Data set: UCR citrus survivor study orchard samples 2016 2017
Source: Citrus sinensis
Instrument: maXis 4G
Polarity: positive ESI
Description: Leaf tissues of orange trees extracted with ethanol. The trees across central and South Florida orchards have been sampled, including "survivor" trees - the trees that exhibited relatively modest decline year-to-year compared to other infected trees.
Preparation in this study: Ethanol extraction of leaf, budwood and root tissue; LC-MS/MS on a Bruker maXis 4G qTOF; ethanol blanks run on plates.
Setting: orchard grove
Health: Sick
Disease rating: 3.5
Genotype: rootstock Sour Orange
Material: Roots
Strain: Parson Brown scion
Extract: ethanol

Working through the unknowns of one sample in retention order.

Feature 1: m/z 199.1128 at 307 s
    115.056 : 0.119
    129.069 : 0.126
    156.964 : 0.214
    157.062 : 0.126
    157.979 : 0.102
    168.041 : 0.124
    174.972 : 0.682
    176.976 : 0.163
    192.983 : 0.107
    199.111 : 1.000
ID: Composition C14H15O+; not identified further. This scan alone may not settle the call. Some main peaks are unassigned, so the spectrum may be mixed.

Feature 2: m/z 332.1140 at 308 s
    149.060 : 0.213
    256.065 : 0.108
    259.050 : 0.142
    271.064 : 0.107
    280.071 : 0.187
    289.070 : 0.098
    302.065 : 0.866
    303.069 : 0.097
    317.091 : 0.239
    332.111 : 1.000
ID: Ion C17H18NO6+, likely [M+H]+ of C17H17NO6; structure open. Class: Quinolines and derivatives.
Annotated peaks: 149.060 C9H9O2+; 289.070 C15H13O6+ loss of C2H5N; 302.065 C15H12NO6+ loss of C2H6; 332.111 C17H18NO6+ precursor
Structure candidates for C17H17NO6 [M+H]+, most likely first: Citibrasine, COc1c(OC)c(OC)c2c(c1O)c(=O)c1cccc(O)c1n2C: 0.16; 1,6-dihydroxy-3,4,5-trimethoxy-10-methylacridin-9-one, COc1cc(O)c2c(=O)c3ccc(O)c(OC)c3n(C)c2c1OC: 0.08; Atalafoline, COc1ccc2c(=O)c3c(O)c(OC)c(O)cc3n(C)c2c1OC: 0.04; not listed: 0.72

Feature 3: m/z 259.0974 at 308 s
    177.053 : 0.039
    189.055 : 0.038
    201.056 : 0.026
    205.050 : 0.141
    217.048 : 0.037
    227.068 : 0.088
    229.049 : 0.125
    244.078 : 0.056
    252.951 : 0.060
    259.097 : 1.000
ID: Ion C15H15O4+, likely [M+H]+ of C15H14O4; structure open.

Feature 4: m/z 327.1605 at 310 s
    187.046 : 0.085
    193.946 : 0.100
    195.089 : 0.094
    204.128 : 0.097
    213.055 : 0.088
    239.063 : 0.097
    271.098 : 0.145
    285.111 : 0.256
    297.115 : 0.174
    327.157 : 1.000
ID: Composition C20H23O4+; not identified further. This scan alone may not settle the call.

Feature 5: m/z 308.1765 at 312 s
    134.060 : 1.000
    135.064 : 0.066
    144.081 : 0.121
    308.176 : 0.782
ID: Likely Evodiamide, CNc1ccccc1C(=O)N(C)CCc1c[nH]c2ccccc12 (C19H21N3O, [M+H]+).
Annotated peaks: 134.060 C8H8NO+ from *C(=O)c1ccccc1NC; 144.081 C10H10N+ from *CCc1c[nH]c2ccccc12; 308.176 C19H22N3O+ precursor
Structure candidates for C19H21N3O [M+H]+, most likely first: Evodiamide, CNc1ccccc1C(=O)N(C)CCc1c[nH]c2ccccc12: 0.74; not listed: 0.26

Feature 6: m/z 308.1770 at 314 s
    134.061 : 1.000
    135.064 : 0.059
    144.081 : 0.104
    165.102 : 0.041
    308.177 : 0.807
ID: Likely Evodiamide, CNc1ccccc1C(=O)N(C)CCc1c[nH]c2ccccc12 (C19H21N3O, [M+H]+).
Annotated peaks: 134.061 C8H8NO+ from *C(=O)c1ccccc1NC; 144.081 C10H10N+ from *CCc1c[nH]c2ccccc12; 165.102 C9H13N2O+ from *N(C)C(=O)c1ccccc1NC; 308.177 C19H22N3O+ precursor
Structure candidates for C19H21N3O [M+H]+, most likely first: Evodiamide, CNc1ccccc1C(=O)N(C)CCc1c[nH]c2ccccc12: 0.74; not listed: 0.26

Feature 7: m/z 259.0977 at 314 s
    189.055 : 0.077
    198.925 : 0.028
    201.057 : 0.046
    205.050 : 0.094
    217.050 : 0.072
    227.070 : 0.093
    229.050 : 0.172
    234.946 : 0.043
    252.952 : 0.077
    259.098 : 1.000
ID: Ion C15H15O4+, likely [M+H]+ of C15H14O4; structure open.
Annotated peaks: 189.055 C11H9O3+ loss of C4H6O; 201.057 C12H9O3+ loss of C3H6O; 205.050 C11H9O4+ loss of C4H6; 217.050 C12H9O4+ loss of C3H6; 227.070 C14H11O3+ loss of CH4O; 229.050 C13H9O4+ loss of C2H6; 259.098 C15H15O4+ precursor

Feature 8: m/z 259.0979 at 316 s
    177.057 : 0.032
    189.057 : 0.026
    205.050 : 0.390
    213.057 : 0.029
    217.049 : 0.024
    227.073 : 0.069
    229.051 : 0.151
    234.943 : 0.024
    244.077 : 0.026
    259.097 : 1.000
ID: Ion C15H15O4+, likely [M+H]+ of C15H14O4; structure open.
Annotated peaks: 189.057 C11H9O3+ loss of C4H6O; 205.050 C11H9O4+ loss of C4H6; 217.049 C12H9O4+ loss of C3H6; 229.051 C13H9O4+ loss of C2H6; 259.097 C15H15O4+ precursor
Structure candidates for C15H14O4 [M+H]+, most likely first: Xanthoxyletin, COc1c2c(cc3oc(=O)ccc13)OC(C)(C)C=C2: 0.24; 5-Methoxyseselin, COc1cc2c(c3oc(=O)ccc13)C=CC(C)(C)O2: 0.07; not listed: 0.69

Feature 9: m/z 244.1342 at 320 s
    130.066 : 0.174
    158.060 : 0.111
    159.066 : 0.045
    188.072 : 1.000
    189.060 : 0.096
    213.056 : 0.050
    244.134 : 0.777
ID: Composition C15H18NO2+; not identified further. This scan alone may not settle the call.
Annotated peaks: 130.066 C9H8N+; 158.060 C10H8NO+ loss of C5H10O; 188.072 C11H10NO2+ loss of C4H8; 244.134 C15H18NO2+ precursor
Structure candidates for C15H17NO2 [M+H]+, most likely first: Atanine, COc1c(CC=C(C)C)c(=O)[nH]c2ccccc12: 0.10; 2-methoxy-3-(3-methylbut-2-enyl)-1H-quinolin-4-one, COc1[nH]c2ccccc2c(=O)c1CC=C(C)C: 0.04; Cc1ccc2c(c1)cc(C=O)c(=O)n2CC(C)C: 0.03; not listed: 0.83

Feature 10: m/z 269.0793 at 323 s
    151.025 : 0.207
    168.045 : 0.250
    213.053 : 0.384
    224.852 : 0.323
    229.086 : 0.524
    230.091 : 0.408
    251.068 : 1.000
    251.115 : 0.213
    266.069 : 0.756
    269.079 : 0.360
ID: Tentative composition C14H14NaO4+. This scan alone may not settle the call. Some main peaks are unassigned, so the spectrum may be mixed.

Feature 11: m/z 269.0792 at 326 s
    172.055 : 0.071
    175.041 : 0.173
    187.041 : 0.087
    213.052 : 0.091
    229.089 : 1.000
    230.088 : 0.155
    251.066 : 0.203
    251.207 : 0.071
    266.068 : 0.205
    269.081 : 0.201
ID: Tentative composition C14H14NaO4+. This scan alone may not settle the call. Some main peaks are unassigned, so the spectrum may be mixed.

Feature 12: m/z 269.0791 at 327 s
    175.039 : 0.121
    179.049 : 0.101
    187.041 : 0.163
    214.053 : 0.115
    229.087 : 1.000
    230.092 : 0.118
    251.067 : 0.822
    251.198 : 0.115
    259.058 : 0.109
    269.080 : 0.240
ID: Tentative composition C14H14NaO4+. This scan alone may not settle the call.
Annotated peaks: 175.039 C10H7O3+ loss of C4H7NaO; 187.041 C11H7O3+ loss of C3H7NaO; 229.087 C14H13O3+ loss of HNaO; 251.067 C14H12NaO3+ loss of H2O; 269.080 C14H14NaO4+ precursor

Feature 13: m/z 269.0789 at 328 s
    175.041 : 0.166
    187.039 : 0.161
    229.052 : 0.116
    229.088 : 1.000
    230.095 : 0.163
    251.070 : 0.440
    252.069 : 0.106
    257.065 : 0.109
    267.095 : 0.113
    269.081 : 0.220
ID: Ion C14H14NaO4+, likely [M+Na]+ of C14H14O4; structure open. Class: Coumarins and derivatives. This scan alone may not settle the call.
Annotated peaks: 187.039 C11H7O3+ loss of C3H7NaO; 229.088 C14H13O3+ loss of HNaO; 251.070 C14H12NaO3+ loss of H2O; 269.081 C14H14NaO4+ precursor

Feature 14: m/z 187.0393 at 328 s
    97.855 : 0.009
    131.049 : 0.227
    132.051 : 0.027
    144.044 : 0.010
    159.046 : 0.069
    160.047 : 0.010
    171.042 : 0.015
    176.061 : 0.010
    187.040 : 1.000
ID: Ion C11H7O3+, likely [M+H]+ of C11H6O3; structure open. Class: Coumarins and derivatives. This scan alone may not settle the call.
Annotated peaks: 131.049 C9H7O+ loss of C2O2; 159.046 C10H7O2+ loss of CO; 187.040 C11H7O3+ precursor
Structure candidates for C11H6O3 [M+H]+, most likely first: angelicin, O=c1ccc2ccc3occc3c2o1: 0.18; Pseudoisopsoralen, O=c1ccc2ccc3ccoc3c2o1: 0.09; Psoralen, O=c1ccc2cc3ccoc3cc2o1: 0.07; pyrano[3,2-b][1]benzofuran-2-one, O=c1ccc2oc3ccccc3c2o1: 0.07; furo[2,3-f]chromen-9-one, O=c1ccoc2ccc3ccoc3c12: 0.06; not listed: 0.53

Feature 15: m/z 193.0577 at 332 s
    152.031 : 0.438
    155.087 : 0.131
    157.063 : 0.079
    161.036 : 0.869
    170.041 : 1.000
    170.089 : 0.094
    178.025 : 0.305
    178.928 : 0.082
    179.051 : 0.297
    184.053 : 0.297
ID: Likely calcium adduct ion: CaC6H17O2S+.

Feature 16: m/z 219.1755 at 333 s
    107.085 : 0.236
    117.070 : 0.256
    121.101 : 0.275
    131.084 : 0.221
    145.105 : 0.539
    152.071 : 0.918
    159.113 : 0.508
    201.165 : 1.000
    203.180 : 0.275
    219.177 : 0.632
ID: Precursor loses H2O to 201.165. Small ions: 117.070 C9H9+. No confident formula. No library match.

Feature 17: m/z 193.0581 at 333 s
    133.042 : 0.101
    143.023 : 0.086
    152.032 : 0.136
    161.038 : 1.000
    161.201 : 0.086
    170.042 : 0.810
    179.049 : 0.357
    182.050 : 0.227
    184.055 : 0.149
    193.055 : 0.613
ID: Likely calcium adduct ion: CaC6H17O2S+.

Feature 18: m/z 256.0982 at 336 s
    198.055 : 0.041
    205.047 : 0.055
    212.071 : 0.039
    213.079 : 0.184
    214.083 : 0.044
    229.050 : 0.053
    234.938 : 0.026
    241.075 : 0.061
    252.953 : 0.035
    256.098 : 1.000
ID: Tentative composition C15H14NO3+.
Annotated peaks: 198.055 C12H8NO2+ loss of C3H6O; 212.071 C13H10NO2+ loss of C2H4O; 256.098 C15H14NO3+ precursor

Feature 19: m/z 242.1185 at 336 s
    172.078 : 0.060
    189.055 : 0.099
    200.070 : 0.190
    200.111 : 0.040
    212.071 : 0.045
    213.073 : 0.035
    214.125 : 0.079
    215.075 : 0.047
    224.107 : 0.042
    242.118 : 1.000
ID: Ion C15H16NO2+, likely [M+H]+ of C15H15NO2; structure open.

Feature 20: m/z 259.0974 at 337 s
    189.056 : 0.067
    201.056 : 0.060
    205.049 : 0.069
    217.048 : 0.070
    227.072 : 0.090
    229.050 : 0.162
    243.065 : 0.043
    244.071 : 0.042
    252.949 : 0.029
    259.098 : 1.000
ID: Ion C15H15O4+, likely [M+H]+ of C15H14O4; structure open.
Annotated peaks: 189.056 C11H9O3+ loss of C4H6O; 201.056 C12H9O3+ loss of C3H6O; 205.049 C11H9O4+ loss of C4H6; 227.072 C14H11O3+ loss of CH4O; 229.050 C13H9O4+ loss of C2H6; 243.065 C14H11O4+ loss of CH4; 259.098 C15H15O4+ precursor
Structure candidates for C15H14O4 [M+H]+, most likely first: Xanthoxyletin, COc1c2c(cc3oc(=O)ccc13)OC(C)(C)C=C2: 0.24; 5-Methoxyseselin, COc1cc2c(c3oc(=O)ccc13)C=CC(C)(C)O2: 0.07; not listed: 0.69

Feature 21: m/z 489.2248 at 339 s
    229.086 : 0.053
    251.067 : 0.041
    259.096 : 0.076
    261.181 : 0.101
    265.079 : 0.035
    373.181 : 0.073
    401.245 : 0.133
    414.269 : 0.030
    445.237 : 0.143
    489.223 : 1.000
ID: Ion C28H34NaO6+, likely [M+Na]+ of C28H34O6; structure open. This scan alone may not settle the call.
Annotated peaks: 251.067 C14H12NaO3+; 261.181 C15H26NaO2+; 401.245 C26H34NaO2+ loss of C2O4; 445.237 C27H34NaO4+ loss of CO2; 489.223 C28H34NaO6+ precursor

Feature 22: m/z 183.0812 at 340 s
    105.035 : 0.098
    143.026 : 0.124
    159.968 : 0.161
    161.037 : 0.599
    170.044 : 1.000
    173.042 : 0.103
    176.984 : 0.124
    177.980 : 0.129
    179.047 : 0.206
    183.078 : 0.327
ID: Composition C13H11O+; not identified further. This scan alone may not settle the call. Some main peaks are unassigned, so the spectrum may be mixed.

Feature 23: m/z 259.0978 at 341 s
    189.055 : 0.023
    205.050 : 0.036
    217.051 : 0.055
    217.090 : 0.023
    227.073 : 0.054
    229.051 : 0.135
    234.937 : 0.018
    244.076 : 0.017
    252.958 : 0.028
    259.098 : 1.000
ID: Composition C15H15O4+; not identified further. This scan alone may not settle the call.
Annotated peaks: 189.055 C11H9O3+ loss of C4H6O; 205.050 C11H9O4+ loss of C4H6; 217.051 C12H9O4+ loss of C3H6; 229.051 C13H9O4+ loss of C2H6; 259.098 C15H15O4+ precursor
Structure candidates for C15H14O4 [M+H]+, most likely first: 5-Methoxyseselin, COc1cc2c(c3oc(=O)ccc13)C=CC(C)(C)O2: 0.06; Xanthoxyletin, COc1c2c(cc3oc(=O)ccc13)OC(C)(C)C=C2: 0.05; 4-methoxy-8,8-dimethylpyrano[2,3-f]chromen-2-one, COc1cc(=O)oc2c3c(ccc12)OC(C)(C)C=C3: 0.05; not listed: 0.84

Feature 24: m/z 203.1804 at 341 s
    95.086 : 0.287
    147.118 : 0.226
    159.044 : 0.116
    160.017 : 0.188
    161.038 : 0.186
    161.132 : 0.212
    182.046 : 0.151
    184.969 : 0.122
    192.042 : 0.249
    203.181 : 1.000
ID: Tentative composition C15H23+.

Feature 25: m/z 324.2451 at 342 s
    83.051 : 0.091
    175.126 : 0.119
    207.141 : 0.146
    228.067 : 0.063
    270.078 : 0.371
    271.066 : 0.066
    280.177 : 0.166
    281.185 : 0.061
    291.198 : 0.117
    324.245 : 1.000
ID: Tentative composition C21H30N3+. This scan alone may not settle the call.

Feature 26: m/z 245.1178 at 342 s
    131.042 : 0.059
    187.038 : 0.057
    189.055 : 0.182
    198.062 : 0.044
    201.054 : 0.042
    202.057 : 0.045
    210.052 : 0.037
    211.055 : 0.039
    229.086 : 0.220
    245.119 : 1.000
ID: Tentative composition C15H17O3+.
Annotated peaks: 187.038 C11H7O3+ loss of C4H10; 189.055 C11H9O3+ loss of C4H8; 201.054 C12H9O3+ loss of C3H8; 229.086 C14H13O3+ loss of CH4; 245.119 C15H17O3+ precursor

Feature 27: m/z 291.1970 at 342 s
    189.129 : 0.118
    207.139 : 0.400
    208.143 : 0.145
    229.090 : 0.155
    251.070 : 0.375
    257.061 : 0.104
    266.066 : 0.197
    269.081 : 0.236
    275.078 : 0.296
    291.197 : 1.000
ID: Tentative composition C18H27O3+. This scan alone may not settle the call.

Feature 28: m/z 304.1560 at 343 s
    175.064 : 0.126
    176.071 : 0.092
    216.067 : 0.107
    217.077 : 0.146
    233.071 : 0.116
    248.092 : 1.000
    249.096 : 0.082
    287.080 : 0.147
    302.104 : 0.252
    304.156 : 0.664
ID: Tentative composition C17H22NO4+. This scan alone may not settle the call.
Annotated peaks: 176.071 C10H10NO2+; 216.067 C12H10NO3+ loss of C5H12O; 248.092 C13H14NO4+ loss of C4H8; 304.156 C17H22NO4+ precursor

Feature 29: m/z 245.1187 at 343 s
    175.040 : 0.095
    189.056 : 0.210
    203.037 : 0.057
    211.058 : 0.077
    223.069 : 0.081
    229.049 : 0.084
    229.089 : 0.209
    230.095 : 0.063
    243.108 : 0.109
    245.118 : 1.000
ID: Composition C15H17O3+; not identified further. This scan alone may not settle the call.

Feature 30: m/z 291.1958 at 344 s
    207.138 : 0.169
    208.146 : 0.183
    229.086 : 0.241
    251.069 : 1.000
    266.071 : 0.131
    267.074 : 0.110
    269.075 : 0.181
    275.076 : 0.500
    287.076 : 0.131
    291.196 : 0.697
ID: Tentative composition C18H27O3+. This scan alone may not settle the call. Some main peaks are unassigned, so the spectrum may be mixed.
